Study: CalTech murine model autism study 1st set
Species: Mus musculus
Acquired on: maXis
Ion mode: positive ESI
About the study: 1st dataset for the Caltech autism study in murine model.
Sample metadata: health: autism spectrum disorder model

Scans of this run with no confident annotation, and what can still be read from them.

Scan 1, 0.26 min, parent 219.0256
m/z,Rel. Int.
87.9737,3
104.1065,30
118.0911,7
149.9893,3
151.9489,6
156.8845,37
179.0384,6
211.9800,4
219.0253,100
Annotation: Likely inorganic or metal-containing ion. This scan alone may not settle the call.

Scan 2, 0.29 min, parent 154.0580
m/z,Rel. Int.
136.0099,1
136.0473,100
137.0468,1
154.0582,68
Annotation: Likely formula C4H9N3O2 ([M+Na]+, ion C4H9N3NaO2+).
Possible structures for C4H9N3O2 [M+Na]+ (probability): Creatine, CN(CC(=O)O)C(=N)N (48%); 2-carbamimidamidopropanoic acid, CC(NC(=N)N)C(=O)O (3%); other (49%)
Peak formulas, by exact mass: 136.0473: C4H7N3NaO+ (loss of H2O); 154.0582: precursor

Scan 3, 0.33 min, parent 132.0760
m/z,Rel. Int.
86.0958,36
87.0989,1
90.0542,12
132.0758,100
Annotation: The ion is C4H10N3O2+.

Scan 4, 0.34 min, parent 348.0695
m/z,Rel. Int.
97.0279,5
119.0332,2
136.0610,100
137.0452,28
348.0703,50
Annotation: Likely adenosine 5'-monophosphate, Nc1ncnc2c1ncn2C1OC(COP(=O)(O)O)C(O)C1O (C10H14N5O7P, [M+H]+). Class: Purine nucleotides.
Possible structures for C10H14N5O7P [M+H]+ (probability): adenosine 5'-monophosphate, Nc1ncnc2c1ncn2C1OC(COP(=O)(O)O)C(O)C1O (81%); 3'-AMP, Nc1ncnc2c1ncn2C1OC(CO)C(OP(=O)(O)O)C1O (3%); other (16%)
Peak formulas, by exact mass: 97.0279: C5H5O2+; 136.0610: C5H6N5+ protonated adenine; 137.0452: C5H5N4O+; 348.0703: precursor

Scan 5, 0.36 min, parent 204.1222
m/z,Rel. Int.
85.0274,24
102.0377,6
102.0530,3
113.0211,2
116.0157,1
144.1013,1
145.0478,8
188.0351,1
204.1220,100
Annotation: The ion is C9H18NO4+. This scan alone may not settle the call.
Peak formulas, by exact mass: 85.0274: C4H5O2+; 144.1013: C7H14NO2+ (loss of C2H4O2); 204.1220: precursor

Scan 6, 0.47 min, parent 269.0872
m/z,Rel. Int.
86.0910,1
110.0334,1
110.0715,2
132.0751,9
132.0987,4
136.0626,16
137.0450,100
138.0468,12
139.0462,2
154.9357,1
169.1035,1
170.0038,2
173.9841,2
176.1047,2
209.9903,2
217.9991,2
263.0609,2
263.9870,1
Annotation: Likely Inosine, O=c1nc[nH]c2c1ncn2C1OC(CO)C(O)C1O (C10H12N4O5, [M+H]+). Class: Purine nucleosides.
Possible structures for C10H12N4O5 [M+H]+ (probability): Inosine, O=c1nc[nH]c2c1ncn2C1OC(CO)C(O)C1O (89%); other (11%)
Peak formulas, by exact mass: 132.0751: C4H10N3O2+; 136.0626: C7H8N2O+•; 137.0450: C5H5N4O+ from *n1cnc2c(=O)nc[nH]c21

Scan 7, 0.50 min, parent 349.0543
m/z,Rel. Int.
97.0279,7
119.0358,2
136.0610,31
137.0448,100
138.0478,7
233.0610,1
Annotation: Tentatively Inosine-5'-monophosphate, O=c1nc[nH]c2c1ncn2C1OC(COP(=O)(O)O)C(O)C1O (C10H13N4O8P, [M+H]+). Class: Purine nucleotides.
Possible structures for C10H13N4O8P [M+H]+ (probability): Inosine-5'-monophosphate, O=c1nc[nH]c2c1ncn2C1OC(COP(=O)(O)O)C(O)C1O (68%); other (32%)
Peak formulas, by exact mass: 97.0279: C5H5O2+; 137.0448: C5H5N4O+

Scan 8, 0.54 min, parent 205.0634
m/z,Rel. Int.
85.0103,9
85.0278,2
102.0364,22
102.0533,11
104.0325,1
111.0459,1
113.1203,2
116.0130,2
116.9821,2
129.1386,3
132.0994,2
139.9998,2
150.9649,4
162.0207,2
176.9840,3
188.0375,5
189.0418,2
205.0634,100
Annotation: Likely formula C7H12N2O3S ([M+H]+, ion C7H13N2O3S+). This scan alone may not settle the call.
Possible structures for C7H12N2O3S [M+H]+ (probability): 2-[(2-methyl-1,3-thiazolidine-4-carbonyl)amino]acetic acid, CC1NC(C(=O)NCC(=O)O)CS1 (29%); other (71%)
Peak formulas, by exact mass: 85.0103: C4H5S+; 85.0278: C4H5O2+; 102.0364: C4H8NS+; 162.0207: C5H8NO3S+ (loss of C2H5N); 188.0375: C7H10NO3S+ (loss of NH3); 205.0634: precursor

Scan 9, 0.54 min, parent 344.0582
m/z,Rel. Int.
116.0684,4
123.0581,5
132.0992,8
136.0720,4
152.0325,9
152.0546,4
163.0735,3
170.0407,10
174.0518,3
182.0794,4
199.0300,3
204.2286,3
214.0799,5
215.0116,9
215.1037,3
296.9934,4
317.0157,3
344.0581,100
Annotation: Ion formula probably C11H15NNaO10+. This scan alone may not settle the call.

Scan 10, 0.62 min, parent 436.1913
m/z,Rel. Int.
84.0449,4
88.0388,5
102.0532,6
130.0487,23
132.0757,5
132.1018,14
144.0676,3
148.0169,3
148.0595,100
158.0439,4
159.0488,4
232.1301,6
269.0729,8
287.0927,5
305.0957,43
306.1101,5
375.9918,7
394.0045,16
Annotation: Fragments with one fitting formula: 132.1018 C6H14NO2+, 130.0487 C5H8NO3+, 88.0388 C3H6NO2+.

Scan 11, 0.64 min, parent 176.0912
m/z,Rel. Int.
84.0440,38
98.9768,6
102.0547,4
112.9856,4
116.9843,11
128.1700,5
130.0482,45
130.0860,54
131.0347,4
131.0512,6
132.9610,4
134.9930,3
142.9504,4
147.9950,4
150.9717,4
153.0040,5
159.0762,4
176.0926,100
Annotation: Losses from the precursor: CH2O2 to 130.0860, C2H6O to 130.0482. Fragments with one fitting formula: 130.0860 C6H12NO2+, 102.0547 C4H8NO2+, 84.0440 C4H6NO+. Often a marker: 84.0440 (glutamate or glutamine fragment); isomers are possible.

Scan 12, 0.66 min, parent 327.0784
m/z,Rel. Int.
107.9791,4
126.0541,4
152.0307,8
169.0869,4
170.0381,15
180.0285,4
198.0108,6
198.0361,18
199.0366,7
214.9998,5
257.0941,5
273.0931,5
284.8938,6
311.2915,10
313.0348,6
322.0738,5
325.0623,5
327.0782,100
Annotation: The ion is C11H16N2NaO8+. Another ion of the same compound would help confirm this.

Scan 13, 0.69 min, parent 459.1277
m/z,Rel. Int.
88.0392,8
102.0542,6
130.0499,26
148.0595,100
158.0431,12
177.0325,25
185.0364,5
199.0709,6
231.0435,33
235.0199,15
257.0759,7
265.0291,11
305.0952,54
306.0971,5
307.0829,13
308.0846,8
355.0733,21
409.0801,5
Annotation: Likely metal adduct ion.

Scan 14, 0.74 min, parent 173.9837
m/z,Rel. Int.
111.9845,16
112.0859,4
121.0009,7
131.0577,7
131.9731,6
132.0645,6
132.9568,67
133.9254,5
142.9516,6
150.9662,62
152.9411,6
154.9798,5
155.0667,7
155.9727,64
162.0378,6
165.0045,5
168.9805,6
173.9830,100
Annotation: Likely inorganic or metal-containing ion.

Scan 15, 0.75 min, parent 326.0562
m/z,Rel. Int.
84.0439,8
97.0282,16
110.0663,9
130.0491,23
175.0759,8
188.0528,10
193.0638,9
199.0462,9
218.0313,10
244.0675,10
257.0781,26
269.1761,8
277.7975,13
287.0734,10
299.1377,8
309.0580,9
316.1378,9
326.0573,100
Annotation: Fragments with one fitting formula: 97.0282 C5H5O2+, 84.0439 C4H6NO+. Often a marker: 84.0439 (glutamate or glutamine fragment); isomers are possible.

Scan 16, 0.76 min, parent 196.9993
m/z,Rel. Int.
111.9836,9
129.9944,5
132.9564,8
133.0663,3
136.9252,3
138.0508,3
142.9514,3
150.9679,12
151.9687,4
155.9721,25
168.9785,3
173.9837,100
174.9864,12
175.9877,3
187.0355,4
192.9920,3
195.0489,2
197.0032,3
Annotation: Likely inorganic or metal-containing ion.

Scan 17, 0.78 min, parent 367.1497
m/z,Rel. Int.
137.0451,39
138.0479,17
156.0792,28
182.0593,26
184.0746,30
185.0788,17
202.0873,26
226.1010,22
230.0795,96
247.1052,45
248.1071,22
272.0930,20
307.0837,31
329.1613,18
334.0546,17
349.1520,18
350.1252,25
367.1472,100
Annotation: Fragments with one fitting formula: 156.0792 C11H10N+.

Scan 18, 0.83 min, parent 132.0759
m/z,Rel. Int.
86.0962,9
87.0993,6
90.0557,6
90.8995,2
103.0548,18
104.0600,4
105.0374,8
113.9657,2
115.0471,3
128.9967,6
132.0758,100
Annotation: The ion is C4H10N3O2+. This scan alone may not settle the call.

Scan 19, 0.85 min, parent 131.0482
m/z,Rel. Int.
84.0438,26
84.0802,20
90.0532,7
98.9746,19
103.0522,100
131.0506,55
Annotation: Losses from the precursor: CO to 103.0522. Fragments with one fitting formula: 84.0802 C5H10N+. Often a marker: 84.0802 (lysine or pipecolate immonium); isomers are possible.

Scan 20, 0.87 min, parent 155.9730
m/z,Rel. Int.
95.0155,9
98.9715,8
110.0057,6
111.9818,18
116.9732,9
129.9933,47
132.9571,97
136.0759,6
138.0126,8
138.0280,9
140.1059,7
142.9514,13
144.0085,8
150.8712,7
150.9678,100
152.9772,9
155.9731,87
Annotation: Likely inorganic or metal-containing ion.

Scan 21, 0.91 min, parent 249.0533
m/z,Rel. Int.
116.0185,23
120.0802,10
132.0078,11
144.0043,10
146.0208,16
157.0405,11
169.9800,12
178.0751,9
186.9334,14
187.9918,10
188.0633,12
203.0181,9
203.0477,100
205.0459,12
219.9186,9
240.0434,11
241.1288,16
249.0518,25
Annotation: Likely formula C8H12N2O5S ([M+H]+, ion C8H13N2O5S+). This scan alone may not settle the call.
Possible structures for C8H12N2O5S [M+H]+ (probability): CC1(C(=O)O)NC(C(=O)NCC(=O)O)CS1 (in silico) (14%); other (86%)
Peak formulas, by exact mass: 120.0802: C8H10N+; 144.0043: C5H4O5+•; 203.0477: C7H11N2O3S+ (loss of CH2O2); 249.0518: precursor

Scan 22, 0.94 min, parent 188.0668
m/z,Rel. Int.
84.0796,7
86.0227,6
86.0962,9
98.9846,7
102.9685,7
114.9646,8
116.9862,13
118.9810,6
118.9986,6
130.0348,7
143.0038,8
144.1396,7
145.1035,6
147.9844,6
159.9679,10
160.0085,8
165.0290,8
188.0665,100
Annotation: Ion formula probably C9H11NNaO2+. Another ion of the same compound would help confirm this.

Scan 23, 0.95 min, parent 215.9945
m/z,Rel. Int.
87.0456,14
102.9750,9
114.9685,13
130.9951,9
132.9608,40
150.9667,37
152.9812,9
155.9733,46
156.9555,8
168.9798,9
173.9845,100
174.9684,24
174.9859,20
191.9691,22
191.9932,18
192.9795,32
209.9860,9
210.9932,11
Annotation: Likely inorganic or metal-containing ion.

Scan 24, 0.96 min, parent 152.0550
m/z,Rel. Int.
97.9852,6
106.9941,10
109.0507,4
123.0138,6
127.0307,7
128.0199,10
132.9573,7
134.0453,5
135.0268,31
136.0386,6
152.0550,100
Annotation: Ion formula probably C4H10NO5+. May be an in-source fragment.

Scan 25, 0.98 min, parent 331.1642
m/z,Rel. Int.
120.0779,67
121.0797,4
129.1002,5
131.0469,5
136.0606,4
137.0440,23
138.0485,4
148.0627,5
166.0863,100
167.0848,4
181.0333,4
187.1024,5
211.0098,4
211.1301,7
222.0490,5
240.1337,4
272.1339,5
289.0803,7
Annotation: The ion is C18H23N2O4+. This scan alone may not settle the call.
Peak formulas, by exact mass: 136.0606: C4H10NO4+; 166.0863: C9H12NO2+; 167.0848: C13H11+
